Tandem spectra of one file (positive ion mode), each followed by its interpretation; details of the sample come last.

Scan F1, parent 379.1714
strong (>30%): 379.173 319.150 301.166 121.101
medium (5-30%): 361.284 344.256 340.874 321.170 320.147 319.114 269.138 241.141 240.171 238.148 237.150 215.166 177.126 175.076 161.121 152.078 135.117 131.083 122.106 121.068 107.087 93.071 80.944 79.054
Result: Ion formula probably C18H28NaO7+. A better scan would help confirm this. Observed at 274 s.
Peaks: 379.173 = C18H28NaO7+ (precursor) | 319.150 = C16H24NaO5+ | 319.114 = C15H20NaO6+ | 269.138 = C14H21O5+ | 241.141 = C11H22NaO4+ | 135.117 = C10H15+ | 121.101 = C9H13+ | 93.071 = C7H9+ | 79.054 = C6H7+

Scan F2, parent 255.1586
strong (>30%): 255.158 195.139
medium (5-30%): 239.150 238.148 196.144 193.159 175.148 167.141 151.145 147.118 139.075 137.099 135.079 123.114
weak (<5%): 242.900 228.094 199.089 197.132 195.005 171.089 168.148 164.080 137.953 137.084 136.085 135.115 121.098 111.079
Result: Composition C14H23O4+; not identified further. A better scan would help confirm this. Observed at 266 s.

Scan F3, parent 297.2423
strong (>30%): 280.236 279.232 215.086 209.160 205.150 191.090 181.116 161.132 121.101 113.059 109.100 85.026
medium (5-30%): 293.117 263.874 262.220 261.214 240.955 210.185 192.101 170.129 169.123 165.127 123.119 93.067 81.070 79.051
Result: Composition C18H33O3+; not identified further. Some main peaks are unassigned, so the spectrum may be mixed. Observed at 284 s.

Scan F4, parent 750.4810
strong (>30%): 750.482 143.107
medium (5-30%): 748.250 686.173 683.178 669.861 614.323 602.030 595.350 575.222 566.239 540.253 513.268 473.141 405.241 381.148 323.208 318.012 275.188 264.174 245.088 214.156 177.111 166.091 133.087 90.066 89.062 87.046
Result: Ion formula probably C34H72NO16+. A better scan would help confirm this. Observed at 265 s.

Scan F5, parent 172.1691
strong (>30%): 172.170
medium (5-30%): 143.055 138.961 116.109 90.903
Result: Ion formula probably C10H22NO+. Observed at 285 s.

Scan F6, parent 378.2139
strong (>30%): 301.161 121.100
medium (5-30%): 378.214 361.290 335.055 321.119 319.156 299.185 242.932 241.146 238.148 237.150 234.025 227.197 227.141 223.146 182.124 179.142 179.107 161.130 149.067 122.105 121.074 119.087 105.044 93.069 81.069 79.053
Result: Ion formula probably C17H32NO8+. A better scan would help confirm this. Observed at 275 s.
Peaks: 378.214 = C17H32NO8+ (precursor) | 299.185 = C16H27O5+ | 227.141 = C16H19O+ | 179.142 = C12H19O+ | 121.100 = C9H13+ | 93.069 = C7H9+ | 81.069 = C6H9+ | 79.053 = C6H7+

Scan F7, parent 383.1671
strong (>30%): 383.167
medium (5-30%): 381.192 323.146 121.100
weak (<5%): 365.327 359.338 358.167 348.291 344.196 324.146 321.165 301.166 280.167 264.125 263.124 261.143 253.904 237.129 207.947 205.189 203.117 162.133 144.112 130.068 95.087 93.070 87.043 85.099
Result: Ion formula probably C17H28NaO8+. Observed at 274 s.

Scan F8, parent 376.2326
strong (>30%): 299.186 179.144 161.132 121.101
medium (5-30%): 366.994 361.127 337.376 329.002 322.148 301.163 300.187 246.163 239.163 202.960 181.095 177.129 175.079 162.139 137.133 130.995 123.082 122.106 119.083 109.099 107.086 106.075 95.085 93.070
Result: C18H34NO7+; most likely C18H30O7 as [M+NH4]+. No structure assigned. A better scan would help confirm this. Observed at 276 s.
Peaks: 301.163 = C15H25O6+ | 239.163 = C14H23O3+ | 162.139 = C12H18+• | 161.132 = C12H17+ | 137.133 = C10H17+ | 121.101 = C9H13+ | 107.086 = C8H11+ | 95.085 = C7H11+ | 93.070 = C7H9+

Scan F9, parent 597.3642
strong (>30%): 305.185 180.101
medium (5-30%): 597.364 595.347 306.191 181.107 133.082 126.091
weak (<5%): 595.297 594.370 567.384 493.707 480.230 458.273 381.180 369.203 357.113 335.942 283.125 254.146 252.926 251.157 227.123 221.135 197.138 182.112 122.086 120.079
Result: Tentatively Stercobilinogen, CCC1C(=O)NC(Cc2[nH]c(Cc3[nH]c(CC4NC(=O)C(C)C4CC)c(C)c3CCC(=O)O)c(CCC(=O)O)c2C)C1C (C33H48N4O6, [M+H]+). Likely class: Tetrapyrroles and derivatives. Observed at 287 s.
Candidates for C33H48N4O6 [M+H]+, with the chance of each: Stercobilinogen, CCC1C(=O)NC(Cc2[nH]c(Cc3[nH]c(CC4NC(=O)C(C)C4CC)c(C)c3CCC(=O)O)c(CCC(=O)O)c2C)C1C, p=0.69 | something else, p=0.31
Peaks: 597.364 = C33H49N4O6+ (precursor) | 306.191 = C14H28NO6+ | 305.185 = C17H25N2O3+ | 227.123 = C7H19N2O6+ | 180.101 = C10H14NO2+ | 126.091 = C7H12NO+

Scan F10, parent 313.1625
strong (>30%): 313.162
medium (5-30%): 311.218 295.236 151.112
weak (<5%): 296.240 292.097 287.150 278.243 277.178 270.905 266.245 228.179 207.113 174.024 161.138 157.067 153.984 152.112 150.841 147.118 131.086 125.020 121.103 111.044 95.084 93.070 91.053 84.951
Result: Ion formula probably C14H26NaO6+. A better scan would help confirm this. Observed at 287 s.

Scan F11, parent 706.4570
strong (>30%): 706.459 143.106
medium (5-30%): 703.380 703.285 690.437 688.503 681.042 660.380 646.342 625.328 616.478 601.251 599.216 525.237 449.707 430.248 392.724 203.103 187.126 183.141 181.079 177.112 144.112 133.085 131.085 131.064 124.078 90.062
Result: Ion formula probably C32H68NO15+. A better scan would help confirm this. Observed at 265 s.
Peaks: 706.459 = C32H68NO15+ (precursor) | 177.112 = C8H17O4+ | 143.106 = C8H15O2+ | 133.085 = C6H13O3+ | 131.085 = C10H11+

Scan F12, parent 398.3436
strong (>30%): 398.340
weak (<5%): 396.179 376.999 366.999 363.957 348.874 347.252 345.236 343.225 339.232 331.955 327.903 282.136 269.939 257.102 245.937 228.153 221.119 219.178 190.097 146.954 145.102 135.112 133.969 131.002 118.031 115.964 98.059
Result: Ion formula probably C27H44NO+. A better scan would help confirm this. Observed at 276 s.

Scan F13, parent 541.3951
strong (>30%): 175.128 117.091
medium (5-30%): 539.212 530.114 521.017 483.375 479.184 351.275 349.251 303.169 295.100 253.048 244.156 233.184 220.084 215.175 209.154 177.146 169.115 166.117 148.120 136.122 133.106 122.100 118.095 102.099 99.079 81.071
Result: Composition C27H57O10+; not identified further. A better scan would help confirm this. Some main peaks are unassigned, so the spectrum may be mixed. Observed at 279 s.

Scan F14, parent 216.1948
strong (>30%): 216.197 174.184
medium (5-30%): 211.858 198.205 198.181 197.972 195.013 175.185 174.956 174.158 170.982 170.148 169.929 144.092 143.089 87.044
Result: Mass differences fit C2H2O to 174.184. By mass alone: 87.044 C4H7O2+. Observed at 268 s.

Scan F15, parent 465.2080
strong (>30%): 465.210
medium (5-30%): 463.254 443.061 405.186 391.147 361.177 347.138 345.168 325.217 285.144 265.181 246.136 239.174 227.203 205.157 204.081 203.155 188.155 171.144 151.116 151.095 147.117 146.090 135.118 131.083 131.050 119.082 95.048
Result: Ion formula probably C22H34NaO9+. A better scan would help confirm this. Observed at 285 s.

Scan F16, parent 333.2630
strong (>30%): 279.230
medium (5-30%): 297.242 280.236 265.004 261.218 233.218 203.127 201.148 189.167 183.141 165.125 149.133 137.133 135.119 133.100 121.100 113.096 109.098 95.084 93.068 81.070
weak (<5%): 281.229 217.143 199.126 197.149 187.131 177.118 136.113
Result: C18H37O5+; most likely C18H36O5 as [M+H]+. No structure assigned. A better scan would help confirm this. Observed at 283 s.
Peaks: 297.242 = C18H33O3+ | 279.230 = C18H31O2+ | 217.143 = C11H21O4+ | 203.127 = C10H19O4+ | 201.148 = C11H21O3+ | 149.133 = C11H17+ | 137.133 = C10H17+ | 121.100 = C9H13+ | 113.096 = C7H13O+ | 81.070 = C6H9+

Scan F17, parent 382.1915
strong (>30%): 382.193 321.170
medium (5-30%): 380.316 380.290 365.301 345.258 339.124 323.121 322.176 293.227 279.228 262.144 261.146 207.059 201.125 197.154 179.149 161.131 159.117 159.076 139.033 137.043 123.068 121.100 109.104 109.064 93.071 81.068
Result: Ion formula probably C22H25FN3O2+. A better scan would help confirm this. Observed at 278 s.

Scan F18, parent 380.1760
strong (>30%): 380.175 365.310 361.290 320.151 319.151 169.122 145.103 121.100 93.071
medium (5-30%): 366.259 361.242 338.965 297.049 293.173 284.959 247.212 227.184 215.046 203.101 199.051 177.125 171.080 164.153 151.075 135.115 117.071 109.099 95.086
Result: Ion formula probably C18H28NaO7+. What was isolated is the M+1 isotope of that ion. Observed at 269 s.

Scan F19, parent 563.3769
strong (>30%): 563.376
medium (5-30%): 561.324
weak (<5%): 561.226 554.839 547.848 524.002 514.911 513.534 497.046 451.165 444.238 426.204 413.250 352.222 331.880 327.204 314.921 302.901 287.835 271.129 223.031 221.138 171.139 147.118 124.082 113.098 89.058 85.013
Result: Composition C27H56NaO10+; not identified further. Another ion of the same compound would help confirm this. Observed at 278 s.

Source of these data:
Organism or sample type: Homo sapiens
Acquired on: maXis
Study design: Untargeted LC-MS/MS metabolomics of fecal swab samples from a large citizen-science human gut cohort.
Material: feces
Clinical group: unhealthy (not otherwise specified)
Extract: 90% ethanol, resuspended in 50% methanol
Data set: AmericanGut3K dataset
Repository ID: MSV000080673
